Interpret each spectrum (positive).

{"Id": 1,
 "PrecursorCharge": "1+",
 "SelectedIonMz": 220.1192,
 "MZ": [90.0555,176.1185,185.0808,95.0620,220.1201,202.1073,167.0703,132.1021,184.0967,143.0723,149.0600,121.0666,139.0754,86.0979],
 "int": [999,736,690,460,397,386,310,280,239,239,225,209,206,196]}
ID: Low-mass fragments fit 132.1021 C6H14NO2+, 90.0555 C3H8NO2+. Retention time: 0.7 min.

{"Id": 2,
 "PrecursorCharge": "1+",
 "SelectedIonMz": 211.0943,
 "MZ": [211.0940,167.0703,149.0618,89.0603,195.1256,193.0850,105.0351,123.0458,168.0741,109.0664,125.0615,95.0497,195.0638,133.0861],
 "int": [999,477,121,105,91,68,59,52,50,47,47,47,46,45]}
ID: Best ion formula, uncertain: C9H16NaO4+. Another ion of the same compound would help confirm this. Retention time: 0.7 min.

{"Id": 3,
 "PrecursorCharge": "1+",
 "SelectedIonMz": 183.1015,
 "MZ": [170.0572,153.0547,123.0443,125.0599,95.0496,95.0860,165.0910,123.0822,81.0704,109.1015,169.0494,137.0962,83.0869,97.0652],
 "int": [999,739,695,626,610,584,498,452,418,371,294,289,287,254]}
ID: Likely formula C10H14O3 ([M+H]+, ion C10H15O3+). Retention time: 0.4 min.
Peak formulas, by exact mass: m/z 81.0704 C6H9+; m/z 95.0496 C6H7O+; m/z 95.0860 C7H11+; m/z 97.0652 C6H9O+; m/z 109.1015 C8H13+; m/z 123.0443 C7H7O2+; m/z 125.0599 C7H9O2+; m/z 137.0962 C9H13O+; m/z 153.0547 C8H9O3+; m/z 165.0910 C10H13O2+

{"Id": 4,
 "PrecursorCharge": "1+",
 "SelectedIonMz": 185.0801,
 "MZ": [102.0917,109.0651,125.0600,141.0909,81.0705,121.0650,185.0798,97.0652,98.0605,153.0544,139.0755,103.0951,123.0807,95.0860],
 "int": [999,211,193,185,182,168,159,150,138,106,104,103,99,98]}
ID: Likely formula C9H12O4 ([M+H]+, ion C9H13O4+). Retention time: 0.7 min.
Chance of each structure for C9H12O4 [M+H]+: 0.16 Vanylglycol, COc1cc(C(O)CO)ccc1O; 0.84 other
Peak formulas, by exact mass: m/z 81.0705 C6H9+; m/z 95.0860 C7H11+; m/z 97.0652 C6H9O+; m/z 109.0651 C7H9O+; m/z 121.0650 C8H9O+; m/z 125.0600 C7H9O2+; m/z 139.0755 C8H11O2+; m/z 141.0909 C8H13O2+; m/z 153.0544 C8H9O3+; m/z 185.0798 C9H13O4+ precursor

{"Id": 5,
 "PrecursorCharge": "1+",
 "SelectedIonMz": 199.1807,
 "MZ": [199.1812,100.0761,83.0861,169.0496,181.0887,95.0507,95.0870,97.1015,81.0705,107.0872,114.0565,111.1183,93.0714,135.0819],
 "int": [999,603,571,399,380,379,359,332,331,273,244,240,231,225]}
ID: Best ion formula, uncertain: C11H23N2O+. This spectrum alone may not be enough to confirm it. Retention time: 0.4 min.

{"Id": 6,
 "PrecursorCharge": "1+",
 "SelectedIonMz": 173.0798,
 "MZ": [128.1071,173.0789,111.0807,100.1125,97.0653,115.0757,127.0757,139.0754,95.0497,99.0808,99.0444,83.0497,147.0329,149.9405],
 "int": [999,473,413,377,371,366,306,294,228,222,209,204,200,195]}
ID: Best ion formula, uncertain: C8H13O4+. A better scan would help confirm this. Retention time: 0.5 min.
Peak formulas, by exact mass: m/z 83.0497 C5H7O+; m/z 95.0497 C6H7O+; m/z 97.0653 C6H9O+; m/z 99.0444 C5H7O2+; m/z 99.0808 C6H11O+; m/z 111.0807 C7H11O+; m/z 115.0757 C6H11O2+; m/z 127.0757 C7H11O2+

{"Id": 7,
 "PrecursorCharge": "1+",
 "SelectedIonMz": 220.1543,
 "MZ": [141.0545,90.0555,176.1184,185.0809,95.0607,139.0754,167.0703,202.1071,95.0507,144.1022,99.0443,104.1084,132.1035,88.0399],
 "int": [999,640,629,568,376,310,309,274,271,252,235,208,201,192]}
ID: Best ion formula, uncertain: C10H22NO4+. Another ion of the same compound would help confirm this. Some main peaks are unassigned, so the spectrum may be mixed. Retention time: 0.6 min.

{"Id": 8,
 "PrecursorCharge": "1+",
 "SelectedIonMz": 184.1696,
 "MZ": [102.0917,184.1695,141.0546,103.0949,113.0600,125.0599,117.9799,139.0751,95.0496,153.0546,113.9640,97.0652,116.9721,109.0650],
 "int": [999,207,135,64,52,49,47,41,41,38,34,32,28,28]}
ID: Likely formula C11H21NO ([M+H]+, ion C11H22NO+). Retention time: 0.6 min.
Peak formulas, by exact mass: m/z 95.0496 C6H7O+; m/z 102.0917 C5H12NO+; m/z 184.1695 C11H22NO+ precursor

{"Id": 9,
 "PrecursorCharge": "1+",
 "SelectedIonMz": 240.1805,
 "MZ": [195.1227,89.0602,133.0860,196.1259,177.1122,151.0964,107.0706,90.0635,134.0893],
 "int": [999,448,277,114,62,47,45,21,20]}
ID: Likely 3,6,9,12-Tetraoxatetradecan-1-ol, CCOCCOCCOCCOCCO (C10H22O5, [M+NH4]+). Class: Organooxygen compounds. Retention time: 0.6 min.
Chance of each structure for C10H22O5 [M+NH4]+: 0.73 3,6,9,12-Tetraoxatetradecan-1-ol, CCOCCOCCOCCOCCO; 0.27 other
Peak formulas, by exact mass: m/z 89.0602 C4H9O2+; m/z 107.0706 C4H11O3+ (piece *OCCOCCO); m/z 151.0964 C6H15O4+ (piece *OCCOCCOCCO); m/z 177.1122 C8H17O4+; m/z 195.1227 C8H19O5+

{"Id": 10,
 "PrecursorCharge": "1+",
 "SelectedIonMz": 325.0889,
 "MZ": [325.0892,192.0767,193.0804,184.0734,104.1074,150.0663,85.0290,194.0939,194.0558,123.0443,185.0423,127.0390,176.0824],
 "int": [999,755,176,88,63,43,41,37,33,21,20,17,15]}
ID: Best ion formula, uncertain: C13H18NaO8+. Retention time: 0.6 min.
Peak formulas, by exact mass: m/z 85.0290 C4H5O2+; m/z 184.0734 C9H12O4+•; m/z 325.0892 C13H18NaO8+ precursor

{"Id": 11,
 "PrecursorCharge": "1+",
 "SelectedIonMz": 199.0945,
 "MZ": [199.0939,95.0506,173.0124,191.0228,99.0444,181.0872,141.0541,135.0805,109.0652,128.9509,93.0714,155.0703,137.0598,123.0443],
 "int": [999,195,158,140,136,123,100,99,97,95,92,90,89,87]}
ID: Low-mass fragments fit 123.0443 C7H7O2+. Retention time: 0.5 min.

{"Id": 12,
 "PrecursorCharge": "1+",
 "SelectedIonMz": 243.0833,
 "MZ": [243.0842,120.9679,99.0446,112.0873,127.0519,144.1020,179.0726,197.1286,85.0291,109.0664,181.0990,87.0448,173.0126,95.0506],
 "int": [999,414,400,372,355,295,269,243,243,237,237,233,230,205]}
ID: Composition C9H16NaO6+; not identified further. Another ion of the same compound would help confirm this. Some main peaks are unassigned, so the spectrum may be mixed. Retention time: 0.5 min.

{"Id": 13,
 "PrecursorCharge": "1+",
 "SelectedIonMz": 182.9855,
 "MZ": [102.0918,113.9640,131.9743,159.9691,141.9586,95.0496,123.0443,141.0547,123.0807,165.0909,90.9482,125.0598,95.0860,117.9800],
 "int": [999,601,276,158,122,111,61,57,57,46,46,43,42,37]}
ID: Likely iron adduct ion: FeC5H7N2O2+. Retention time: 0.6 min.

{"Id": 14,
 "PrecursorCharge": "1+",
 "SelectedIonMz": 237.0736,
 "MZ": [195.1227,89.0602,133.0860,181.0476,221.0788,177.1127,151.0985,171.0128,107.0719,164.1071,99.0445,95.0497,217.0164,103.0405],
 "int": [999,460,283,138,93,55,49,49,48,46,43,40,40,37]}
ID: Best ion formula, uncertain: C10H14NaO5+. Another ion of the same compound would help confirm this. Some main peaks are unassigned, so the spectrum may be mixed. Retention time: 0.7 min.

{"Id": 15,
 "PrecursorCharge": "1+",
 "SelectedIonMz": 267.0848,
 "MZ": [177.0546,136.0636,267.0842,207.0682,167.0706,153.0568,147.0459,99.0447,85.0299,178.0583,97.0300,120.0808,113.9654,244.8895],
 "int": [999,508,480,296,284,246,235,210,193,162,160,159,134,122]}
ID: Low-mass fragments fit 120.0808 C8H10N+, 99.0447 C5H7O2+. Possible markers: 120.0808 (phenylalanine immonium). Retention time: 0.6 min.

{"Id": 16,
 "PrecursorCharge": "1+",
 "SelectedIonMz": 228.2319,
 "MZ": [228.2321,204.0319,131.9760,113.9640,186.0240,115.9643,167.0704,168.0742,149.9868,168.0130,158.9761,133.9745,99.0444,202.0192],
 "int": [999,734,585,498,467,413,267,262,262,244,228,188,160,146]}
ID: Best ion formula, uncertain: C14H30NO+. A better scan would help confirm this. Some main peaks are unassigned, so the spectrum may be mixed. Retention time: 0.5 min.

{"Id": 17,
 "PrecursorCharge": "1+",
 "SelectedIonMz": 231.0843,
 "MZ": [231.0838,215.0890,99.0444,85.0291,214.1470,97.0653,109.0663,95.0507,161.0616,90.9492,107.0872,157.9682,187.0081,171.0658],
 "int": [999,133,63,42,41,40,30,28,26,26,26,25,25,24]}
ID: Best ion formula, uncertain: C8H16NaO6+. Retention time: 0.5 min.

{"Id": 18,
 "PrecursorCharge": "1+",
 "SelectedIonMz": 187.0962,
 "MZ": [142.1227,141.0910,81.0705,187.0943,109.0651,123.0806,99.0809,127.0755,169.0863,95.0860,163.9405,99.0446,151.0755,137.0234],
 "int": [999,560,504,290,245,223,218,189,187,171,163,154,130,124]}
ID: Neutral losses: H2O to 169.0863, 2 H2O to 151.0755, CH2O2 to 141.0910, C2H4O2 to 127.0755. Low-mass fragments fit 141.0910 C8H13O2+, 127.0755 C7H11O2+, 109.0651 C7H9O+, 99.0809 C6H11O+, 99.0446 C5H7O2+, 95.0860 C7H11+, 81.0705 C6H9+. Retention time: 0.7 min.

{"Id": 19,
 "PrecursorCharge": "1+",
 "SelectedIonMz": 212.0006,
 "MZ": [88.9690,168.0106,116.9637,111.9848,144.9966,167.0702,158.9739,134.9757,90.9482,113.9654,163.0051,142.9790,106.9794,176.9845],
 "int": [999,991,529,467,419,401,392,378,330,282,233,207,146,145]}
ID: Likely iron adduct ion: FeC7H10NO3+. Retention time: 0.6 min.

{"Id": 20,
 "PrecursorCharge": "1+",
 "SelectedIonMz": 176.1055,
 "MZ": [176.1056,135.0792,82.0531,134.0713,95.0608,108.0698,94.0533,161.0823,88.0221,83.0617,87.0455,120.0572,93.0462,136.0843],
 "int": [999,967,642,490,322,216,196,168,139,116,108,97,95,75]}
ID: Best ion formula, uncertain: C9H15NNaO+. Another ion of the same compound would help confirm this. Retention time: 0.1 min.

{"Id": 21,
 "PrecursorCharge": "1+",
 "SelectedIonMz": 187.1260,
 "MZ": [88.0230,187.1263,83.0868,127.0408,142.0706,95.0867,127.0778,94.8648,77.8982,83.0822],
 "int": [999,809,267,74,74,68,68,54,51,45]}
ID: Composition C9H19N2S+; not identified further. A better scan would help confirm this. Retention time: 0.3 min.

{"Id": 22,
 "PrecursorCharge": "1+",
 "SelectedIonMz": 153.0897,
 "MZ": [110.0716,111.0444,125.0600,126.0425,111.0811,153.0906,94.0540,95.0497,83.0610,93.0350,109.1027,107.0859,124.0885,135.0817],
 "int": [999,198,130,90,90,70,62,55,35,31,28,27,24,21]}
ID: Likely formula C9H12O2 ([M+H]+, ion C9H13O2+). Retention time: 0.3 min.

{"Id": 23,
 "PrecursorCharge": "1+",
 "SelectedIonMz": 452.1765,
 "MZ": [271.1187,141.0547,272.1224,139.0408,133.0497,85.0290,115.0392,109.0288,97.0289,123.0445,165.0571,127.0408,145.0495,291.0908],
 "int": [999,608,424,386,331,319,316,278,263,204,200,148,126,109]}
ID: Best ion formula, uncertain: C18H30NO12+. Retention time: 0.6 min.
Peak formulas, by exact mass: m/z 85.0290 C4H5O2+; m/z 97.0289 C5H5O2+; m/z 109.0288 C6H5O2+; m/z 115.0392 C5H7O3+; m/z 123.0445 C7H7O2+; m/z 133.0497 C5H9O4+; m/z 141.0547 C7H9O3+; m/z 145.0495 C6H9O4+; m/z 165.0571 C12H7N+•; m/z 271.1187 C13H19O6+

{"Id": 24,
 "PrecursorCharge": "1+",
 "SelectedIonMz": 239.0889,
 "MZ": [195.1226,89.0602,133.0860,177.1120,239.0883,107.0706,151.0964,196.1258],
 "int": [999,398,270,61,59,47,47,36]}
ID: Best ion formula, uncertain: C10H16NaO5+. Another ion of the same compound would help confirm this. Some main peaks are unassigned, so the spectrum may be mixed. Retention time: 0.6 min.

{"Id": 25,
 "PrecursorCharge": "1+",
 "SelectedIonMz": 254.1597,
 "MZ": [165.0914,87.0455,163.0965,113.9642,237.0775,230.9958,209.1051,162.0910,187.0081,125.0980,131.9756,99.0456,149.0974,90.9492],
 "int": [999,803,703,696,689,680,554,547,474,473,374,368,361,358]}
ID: Composition C10H24NO6+; not identified further. A better scan would help confirm this. Some main peaks are unassigned, so the spectrum may be mixed. Retention time: 0.7 min.

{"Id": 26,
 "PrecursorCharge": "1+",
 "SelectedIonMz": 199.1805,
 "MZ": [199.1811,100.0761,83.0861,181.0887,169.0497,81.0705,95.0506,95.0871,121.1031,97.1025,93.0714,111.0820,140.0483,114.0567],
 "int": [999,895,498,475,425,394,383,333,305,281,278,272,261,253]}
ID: Best ion formula, uncertain: C11H23N2O+. This spectrum alone may not be enough to confirm it. Retention time: 0.1 min.

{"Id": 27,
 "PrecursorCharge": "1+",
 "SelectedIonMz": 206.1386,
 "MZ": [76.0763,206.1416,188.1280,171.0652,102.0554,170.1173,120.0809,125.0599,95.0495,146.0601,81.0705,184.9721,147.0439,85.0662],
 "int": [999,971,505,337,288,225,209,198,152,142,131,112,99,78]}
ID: Neutral losses: H2O to 188.1280, 2 H2O to 170.1173. Low-mass fragments fit 102.0554 C4H8NO2+, 76.0763 C3H10NO+. Retention time: 0.6 min.

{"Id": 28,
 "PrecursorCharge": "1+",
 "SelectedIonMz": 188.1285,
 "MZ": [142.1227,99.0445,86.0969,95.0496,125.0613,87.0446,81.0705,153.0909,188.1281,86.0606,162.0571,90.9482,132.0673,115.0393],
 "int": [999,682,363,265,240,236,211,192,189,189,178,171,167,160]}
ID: Likely formula C9H17NO3 ([M+H]+, ion C9H18NO3+). Retention time: 0.5 min.
Peak formulas, by exact mass: m/z 81.0705 C6H9+; m/z 86.0606 C4H8NO+; m/z 86.0969 C5H12N+; m/z 87.0446 C4H7O2+; m/z 95.0496 C6H7O+; m/z 99.0445 C5H7O2+; m/z 115.0393 C5H7O3+; m/z 142.1227 C8H16NO+; m/z 153.0909 C9H13O2+; m/z 188.1281 C9H18NO3+ precursor

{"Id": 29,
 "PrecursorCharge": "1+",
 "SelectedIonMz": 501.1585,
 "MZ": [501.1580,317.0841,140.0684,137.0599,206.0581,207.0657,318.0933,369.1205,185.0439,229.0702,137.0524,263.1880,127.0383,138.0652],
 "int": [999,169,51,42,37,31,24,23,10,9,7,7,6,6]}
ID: [M+Na]+ of C20H30O13; a weak lead is COc1cc(OC)c(OC2OC(COC3OCC(O)(CO)C3O)C(O)C(O)C2O)c(OC)c1 or something close to it. Class: Organooxygen compounds. Retention time: 0.7 min.
Peak formulas, by exact mass: m/z 137.0599 C8H9O2+; m/z 185.0439 C8H9O5+; m/z 206.0581 C11H10O4+•; m/z 207.0657 C11H11O4+; m/z 229.0702 C10H13O6+; m/z 317.0841 C11H18NaO9+; m/z 501.1580 C20H30NaO13+ precursor

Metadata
Source given for the study: Homo sapiens
MS platform: Q Exactive
Preparation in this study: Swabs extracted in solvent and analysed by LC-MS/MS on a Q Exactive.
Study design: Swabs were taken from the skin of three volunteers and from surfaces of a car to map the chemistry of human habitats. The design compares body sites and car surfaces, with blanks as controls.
Sample: area: passenger; material: car surface swab
Project: MS Group 3 through 3
Repository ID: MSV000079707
